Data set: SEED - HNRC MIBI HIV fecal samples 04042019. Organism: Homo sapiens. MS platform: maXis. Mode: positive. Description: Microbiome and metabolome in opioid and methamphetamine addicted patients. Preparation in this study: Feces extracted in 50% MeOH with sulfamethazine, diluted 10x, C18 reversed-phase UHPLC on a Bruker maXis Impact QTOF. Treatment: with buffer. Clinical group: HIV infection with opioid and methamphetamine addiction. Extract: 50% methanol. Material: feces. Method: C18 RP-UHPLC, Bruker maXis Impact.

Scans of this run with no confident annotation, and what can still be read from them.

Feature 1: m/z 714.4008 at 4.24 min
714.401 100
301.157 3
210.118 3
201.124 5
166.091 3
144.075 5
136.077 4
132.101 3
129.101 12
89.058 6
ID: Small ions: 144.075 C5H10N3O2+, 89.058 C4H9O2+. Possible markers: 89.058 (polyethylene glycol unit).

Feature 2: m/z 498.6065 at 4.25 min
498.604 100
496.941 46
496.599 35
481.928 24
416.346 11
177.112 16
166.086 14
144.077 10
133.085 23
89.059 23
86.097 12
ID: Small ions: 89.059 C4H9O2+, 86.097 C5H12N+. Possible markers: 89.059 (polyethylene glycol unit), 86.097 (leucine or isoleucine immonium).

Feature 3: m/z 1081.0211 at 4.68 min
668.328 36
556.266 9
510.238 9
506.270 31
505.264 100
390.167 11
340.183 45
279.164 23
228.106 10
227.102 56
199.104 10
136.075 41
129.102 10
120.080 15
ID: Small ions: 120.080 C8H10N+. Possible markers: 120.080 (phenylalanine immonium).

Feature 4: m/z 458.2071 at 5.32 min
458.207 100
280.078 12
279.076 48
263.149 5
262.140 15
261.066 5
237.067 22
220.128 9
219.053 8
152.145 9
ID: Likely Fosinoprilat, O=C(O)C1CC(C2CCCCC2)CN1C(=O)CP(=O)(O)CCCCc1ccccc1 (C23H34NO5P, [M+Na]+). Likely class: Carboxylic acids and derivatives. (p = 0.87).
Structure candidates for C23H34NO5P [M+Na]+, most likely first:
0.87 Fosinoprilat, O=C(O)C1CC(C2CCCCC2)CN1C(=O)CP(=O)(O)CCCCc1ccccc1
0.13 something else

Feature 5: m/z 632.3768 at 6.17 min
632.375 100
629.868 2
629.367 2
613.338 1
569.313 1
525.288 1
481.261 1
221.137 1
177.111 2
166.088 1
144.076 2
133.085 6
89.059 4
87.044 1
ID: Small ions: 89.059 C4H9O2+, 87.044 C4H7O2+. Possible markers: 89.059 (polyethylene glycol unit).

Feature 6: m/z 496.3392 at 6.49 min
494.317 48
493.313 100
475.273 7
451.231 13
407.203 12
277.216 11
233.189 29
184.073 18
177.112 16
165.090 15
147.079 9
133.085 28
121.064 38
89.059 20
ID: Tentative composition C24H51NO7P+. Likely class: Glycerophospholipids. (p = 0.62)

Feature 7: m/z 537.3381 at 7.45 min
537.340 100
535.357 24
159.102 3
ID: The ion is C28H50NaO8+. This ion alone may not settle the call.

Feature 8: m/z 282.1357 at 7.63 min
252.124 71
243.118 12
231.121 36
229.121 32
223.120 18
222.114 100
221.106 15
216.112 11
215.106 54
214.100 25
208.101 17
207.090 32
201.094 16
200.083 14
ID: Mass differences fit CH2O to 252.124, C2H4O2 to 222.114.

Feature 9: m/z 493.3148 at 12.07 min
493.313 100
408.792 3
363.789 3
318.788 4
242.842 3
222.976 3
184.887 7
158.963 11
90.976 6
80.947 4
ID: Tentative composition C26H46NaO7+. This ion alone may not settle the call.
